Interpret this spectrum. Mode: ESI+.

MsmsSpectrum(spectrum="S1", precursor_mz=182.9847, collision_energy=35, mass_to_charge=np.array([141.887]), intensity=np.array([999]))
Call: Likely inorganic or metal-containing ion. This scan alone may not settle the call. The spectrum may be mixed. Elutes at 5.8 min.

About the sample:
MS platform: LTQ-FT (Thermo Fisher Scientific)
Run details: a blank or control run
Study: LC-MS analysis of parsley
